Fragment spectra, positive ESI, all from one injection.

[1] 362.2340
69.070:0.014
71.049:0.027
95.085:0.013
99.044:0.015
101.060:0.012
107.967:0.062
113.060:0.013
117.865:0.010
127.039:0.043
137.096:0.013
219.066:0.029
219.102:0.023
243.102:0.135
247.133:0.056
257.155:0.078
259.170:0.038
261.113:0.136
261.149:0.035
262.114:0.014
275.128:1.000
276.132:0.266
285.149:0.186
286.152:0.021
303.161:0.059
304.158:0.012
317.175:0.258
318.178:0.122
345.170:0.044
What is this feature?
Candidate ion formulas, none certain: C21H32NO4+ (70% of fragment height). tR 311 s.

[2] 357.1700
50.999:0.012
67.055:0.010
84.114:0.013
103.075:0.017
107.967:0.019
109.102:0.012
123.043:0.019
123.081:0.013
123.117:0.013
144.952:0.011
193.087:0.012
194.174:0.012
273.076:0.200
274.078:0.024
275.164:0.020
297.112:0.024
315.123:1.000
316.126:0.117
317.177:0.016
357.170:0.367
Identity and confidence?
Best ion formula, uncertain: C21H25O5+. (p = 0.74). tR 314 s.
Fragment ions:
273.076 C15H13O5+ loss of C6H12
315.123 C18H19O5+ loss of C3H6
357.170 C21H25O5+ precursor

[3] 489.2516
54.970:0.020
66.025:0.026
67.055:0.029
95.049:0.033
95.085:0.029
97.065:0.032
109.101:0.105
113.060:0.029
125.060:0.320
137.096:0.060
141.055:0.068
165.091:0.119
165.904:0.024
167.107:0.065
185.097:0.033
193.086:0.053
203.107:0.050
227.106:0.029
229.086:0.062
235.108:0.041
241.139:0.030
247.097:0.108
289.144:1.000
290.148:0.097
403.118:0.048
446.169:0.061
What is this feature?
By mass alone: 141.055 C7H9O3+, 137.096 C9H13O+, 125.060 C7H9O2+, 109.101 C8H13+. tR 314 s.

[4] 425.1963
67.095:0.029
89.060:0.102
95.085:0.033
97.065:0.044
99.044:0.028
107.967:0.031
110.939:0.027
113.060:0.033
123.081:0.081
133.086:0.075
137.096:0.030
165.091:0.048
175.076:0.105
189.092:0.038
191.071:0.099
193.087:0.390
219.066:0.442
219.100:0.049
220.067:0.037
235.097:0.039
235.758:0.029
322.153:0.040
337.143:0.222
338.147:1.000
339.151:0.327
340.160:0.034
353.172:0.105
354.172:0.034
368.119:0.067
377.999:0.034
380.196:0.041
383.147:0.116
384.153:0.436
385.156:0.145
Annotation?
By mass alone: 133.086 C6H13O3+, 89.060 C4H9O2+. tR 316 s.

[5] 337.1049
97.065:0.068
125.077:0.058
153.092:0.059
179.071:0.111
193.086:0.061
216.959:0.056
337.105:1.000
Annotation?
Best ion formula, uncertain: C18H18NaO5+. A better scan would help confirm this. (p = 0.75). tR 318 s.
Fragment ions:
97.065 C6H9O+
153.092 C9H13O2+
179.071 C10H11O3+
193.086 C11H13O3+
337.105 C18H18NaO5+ precursor

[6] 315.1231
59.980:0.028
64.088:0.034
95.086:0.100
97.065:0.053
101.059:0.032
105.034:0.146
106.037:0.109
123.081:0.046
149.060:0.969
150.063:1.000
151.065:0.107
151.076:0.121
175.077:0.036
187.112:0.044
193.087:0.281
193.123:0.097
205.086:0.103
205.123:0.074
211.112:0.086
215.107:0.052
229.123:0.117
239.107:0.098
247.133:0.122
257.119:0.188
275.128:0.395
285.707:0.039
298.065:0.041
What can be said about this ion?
Best ion formula, uncertain: C18H19O5+. (p = 0.57). tR 318 s.
Possible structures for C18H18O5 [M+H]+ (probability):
Diethylene glycol dibenzoate, O=C(OCCOCCOC(=O)c1ccccc1)c1ccccc1 (18%)
3-(3,4-dimethoxyphenyl)-7-methoxy-2,3-dihydrochromen-4-one, COc1ccc2c(c1)OCC(c1ccc(OC)c(OC)c1)C2=O (3%)
not listed (79%)
Fragment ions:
95.086 C7H11+
97.065 C6H9O+
105.034 C7H5O+
149.060 C9H9O2+
151.076 C9H11O2+
187.112 C13H15O+
193.087 C11H13O3+
205.086 C12H13O3+
211.112 C15H15O+
215.107 C14H15O2+
229.123 C15H17O2+ loss of C3H2O3
239.107 C16H15O2+ loss of C2H4O3
257.119 C16H17O3+ loss of C2H2O2

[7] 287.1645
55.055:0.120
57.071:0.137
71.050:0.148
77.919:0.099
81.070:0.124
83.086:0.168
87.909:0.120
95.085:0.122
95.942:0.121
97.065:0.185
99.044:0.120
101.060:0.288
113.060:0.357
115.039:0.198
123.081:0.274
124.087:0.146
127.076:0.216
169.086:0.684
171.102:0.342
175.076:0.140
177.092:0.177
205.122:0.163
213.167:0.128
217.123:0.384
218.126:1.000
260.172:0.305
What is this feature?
The ion is C18H23O3+. A better scan would help confirm this. (p = 0.97). tR 318 s.
Fragment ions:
55.055 C4H7+
57.071 C4H9+
71.050 C4H7O+
81.070 C6H9+
83.086 C6H11+
95.085 C7H11+
97.065 C6H9O+
99.044 C5H7O2+
101.060 C5H9O2+
113.060 C6H9O2+
115.039 C5H7O3+
127.076 C7H11O2+
169.086 C9H13O3+
171.102 C9H15O3+
175.076 C11H11O2+
177.092 C11H13O2+
217.123 C14H17O2+ loss of C4H6O

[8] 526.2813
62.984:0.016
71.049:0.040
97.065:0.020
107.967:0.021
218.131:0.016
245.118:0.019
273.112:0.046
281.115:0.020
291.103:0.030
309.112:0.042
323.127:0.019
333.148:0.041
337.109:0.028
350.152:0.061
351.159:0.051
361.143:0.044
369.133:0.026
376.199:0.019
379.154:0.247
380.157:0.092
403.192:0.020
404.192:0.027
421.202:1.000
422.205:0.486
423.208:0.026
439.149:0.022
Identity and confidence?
Best ion formula, uncertain: C30H40NO7+. Another ion of the same compound would help confirm this. (p = 0.51). tR 323 s.
Fragment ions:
71.049 C4H7O+
273.112 C16H17O4+
309.112 C19H17O4+
351.159 C22H23O4+
379.154 C23H23O5+
421.202 C26H29O5+

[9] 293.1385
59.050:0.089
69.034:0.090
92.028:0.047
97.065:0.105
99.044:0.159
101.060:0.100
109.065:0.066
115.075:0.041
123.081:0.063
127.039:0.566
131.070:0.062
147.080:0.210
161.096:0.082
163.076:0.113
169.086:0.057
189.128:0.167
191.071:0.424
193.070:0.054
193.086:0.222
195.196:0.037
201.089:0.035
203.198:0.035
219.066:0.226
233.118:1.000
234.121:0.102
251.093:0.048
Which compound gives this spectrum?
Best ion formula, uncertain: C16H21O5+. (p = 0.78). tR 327 s.
Fragment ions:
59.050 C3H7O+
69.034 C4H5O+
97.065 C6H9O+
99.044 C5H7O2+
101.060 C5H9O2+
109.065 C7H9O+
115.075 C6H11O2+
127.039 C6H7O3+
131.070 C6H11O3+
147.080 C10H11O+
161.096 C11H13O+
163.076 C10H11O2+
169.086 C9H13O3+
189.128 C13H17O+
191.071 C11H11O3+
193.086 C11H13O3+
219.066 C12H11O4+ loss of C4H10O
233.118 C14H17O3+ loss of C2H4O2
251.093 C13H15O5+ loss of C3H6

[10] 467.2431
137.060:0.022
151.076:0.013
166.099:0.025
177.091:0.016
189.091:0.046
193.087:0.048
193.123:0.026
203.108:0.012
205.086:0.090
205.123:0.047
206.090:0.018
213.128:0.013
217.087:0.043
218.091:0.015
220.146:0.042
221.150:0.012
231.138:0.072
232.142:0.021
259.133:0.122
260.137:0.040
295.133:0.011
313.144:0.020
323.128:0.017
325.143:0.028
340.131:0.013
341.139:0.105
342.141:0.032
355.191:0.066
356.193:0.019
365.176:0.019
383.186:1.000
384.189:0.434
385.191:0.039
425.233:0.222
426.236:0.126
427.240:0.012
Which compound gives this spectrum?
Best ion formula, uncertain: C28H35O6+. (p = 0.84). tR 327 s.
Fragment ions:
189.091 C12H13O2+
193.087 C11H13O3+
205.086 C12H13O3+
205.123 C13H17O2+
217.087 C13H13O3+
231.138 C15H19O2+
259.133 C16H19O3+
341.139 C20H21O5+
355.191 C22H27O4+
383.186 C23H27O5+ loss of C5H8O
425.233 C26H33O5+ loss of C2H2O

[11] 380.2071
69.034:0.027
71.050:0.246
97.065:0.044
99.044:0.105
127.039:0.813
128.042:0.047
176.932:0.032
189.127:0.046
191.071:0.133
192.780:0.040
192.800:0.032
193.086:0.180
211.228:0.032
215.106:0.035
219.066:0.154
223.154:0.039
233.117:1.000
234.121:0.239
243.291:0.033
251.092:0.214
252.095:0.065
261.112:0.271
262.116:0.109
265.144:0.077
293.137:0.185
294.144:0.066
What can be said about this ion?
Likely formula C20H26O6 ([M+NH4]+, ion C20H30NO6+). (p = 0.77). tR 327 s.
Fragment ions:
71.050 C4H7O+
97.065 C6H9O+
99.044 C5H7O2+
127.039 C6H7O3+
191.071 C11H11O3+
193.086 C11H13O3+
219.066 C12H11O4+
233.117 C14H17O3+
251.092 C13H15O5+
261.112 C15H17O4+
265.144 C15H21O4+

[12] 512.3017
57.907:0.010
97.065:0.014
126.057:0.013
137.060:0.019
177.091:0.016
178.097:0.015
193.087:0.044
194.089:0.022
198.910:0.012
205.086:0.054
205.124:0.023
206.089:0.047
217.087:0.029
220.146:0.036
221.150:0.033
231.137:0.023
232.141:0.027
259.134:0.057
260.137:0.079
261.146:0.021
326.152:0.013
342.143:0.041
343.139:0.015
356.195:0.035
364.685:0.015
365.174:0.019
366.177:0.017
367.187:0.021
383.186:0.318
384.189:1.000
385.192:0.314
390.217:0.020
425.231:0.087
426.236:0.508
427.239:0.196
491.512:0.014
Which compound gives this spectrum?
Best ion formula, uncertain: C30H42NO6+. A better scan would help confirm this. tR 328 s.

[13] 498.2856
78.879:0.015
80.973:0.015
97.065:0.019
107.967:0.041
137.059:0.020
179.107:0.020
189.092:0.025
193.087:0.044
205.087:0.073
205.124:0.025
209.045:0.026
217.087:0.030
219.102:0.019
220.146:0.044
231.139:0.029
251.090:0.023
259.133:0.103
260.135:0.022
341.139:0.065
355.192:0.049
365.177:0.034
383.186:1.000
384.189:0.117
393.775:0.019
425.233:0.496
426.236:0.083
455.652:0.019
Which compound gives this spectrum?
Best ion formula, uncertain: C29H40NO6+. (p = 0.62). tR 328 s.
Fragment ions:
193.087 C11H13O3+
205.087 C12H13O3+
259.133 C16H19O3+
341.139 C20H21O5+
355.192 C22H27O4+
383.186 C23H27O5+
425.233 C26H33O5+ loss of C3H7NO

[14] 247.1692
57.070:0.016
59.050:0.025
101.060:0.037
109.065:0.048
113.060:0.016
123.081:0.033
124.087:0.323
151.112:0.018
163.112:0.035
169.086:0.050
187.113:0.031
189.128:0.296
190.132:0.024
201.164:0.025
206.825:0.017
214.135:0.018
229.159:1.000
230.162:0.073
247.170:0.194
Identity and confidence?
Mass differences fit H2O to 229.159. tR 330 s.

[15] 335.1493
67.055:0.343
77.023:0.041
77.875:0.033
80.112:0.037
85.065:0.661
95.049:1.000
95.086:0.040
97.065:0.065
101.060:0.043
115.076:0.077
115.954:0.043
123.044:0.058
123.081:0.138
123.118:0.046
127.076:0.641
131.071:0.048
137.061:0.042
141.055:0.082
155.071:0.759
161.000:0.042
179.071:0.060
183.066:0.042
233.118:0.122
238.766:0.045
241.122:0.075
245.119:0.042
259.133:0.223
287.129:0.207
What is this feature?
Best ion formula, uncertain: C18H23O6+. (p = 0.55). tR 330 s.
Fragment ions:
67.055 C5H7+
77.023 C2H5O3+
85.065 C5H9O+
95.049 C6H7O+
97.065 C6H9O+
101.060 C5H9O2+
115.076 C6H11O2+
123.044 C7H7O2+
123.118 C9H15+
127.076 C7H11O2+
131.071 C6H11O3+
137.061 C8H9O2+
141.055 C7H9O3+
155.071 C8H11O3+
179.071 C10H11O3+
183.066 C9H11O4+
233.118 C14H17O3+
241.122 C16H17O2+ loss of C2H6O4
245.119 C15H17O3+ loss of C3H6O3
259.133 C16H19O3+ loss of C2H4O3
287.129 C17H19O4+ loss of CH4O2

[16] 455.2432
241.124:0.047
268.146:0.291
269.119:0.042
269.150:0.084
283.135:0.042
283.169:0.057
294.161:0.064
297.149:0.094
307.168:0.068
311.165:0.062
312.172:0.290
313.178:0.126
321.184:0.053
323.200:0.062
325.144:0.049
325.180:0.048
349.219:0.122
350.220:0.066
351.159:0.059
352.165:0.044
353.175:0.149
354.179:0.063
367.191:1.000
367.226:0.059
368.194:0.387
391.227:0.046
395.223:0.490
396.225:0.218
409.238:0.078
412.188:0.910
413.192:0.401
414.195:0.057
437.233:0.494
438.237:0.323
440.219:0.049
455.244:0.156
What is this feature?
Likely formula C27H34O6 ([M+H]+, ion C27H35O6+). (p = 0.86). tR 331 s.
Fragment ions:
241.124 C16H17O2+
268.146 C18H20O2+•
283.135 C18H19O3+
283.169 C19H23O2+
297.149 C19H21O3+
311.165 C20H23O3+
312.172 C20H24O3+•
325.144 C20H21O4+
325.180 C21H25O3+
351.159 C22H23O4+
353.175 C22H25O4+
367.191 C23H27O4+ loss of C4H8O2
391.227 C26H31O3+ loss of CH2O2 + H2O
395.223 C25H31O4+ loss of C2H4O2
409.238 C26H33O4+ loss of CH2O2
412.188 C24H28O6+•
437.233 C27H33O5+ loss of H2O
455.244 C27H35O6+ precursor

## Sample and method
Sample origin: Homo sapiens
MS platform: Q Exactive
Material: tooth crown (enamel and dentin)
Method: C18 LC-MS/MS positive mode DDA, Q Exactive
Treatment: peroxymonosulfate bleaching
Title: phase 3 300 human teeth samples
Keywords: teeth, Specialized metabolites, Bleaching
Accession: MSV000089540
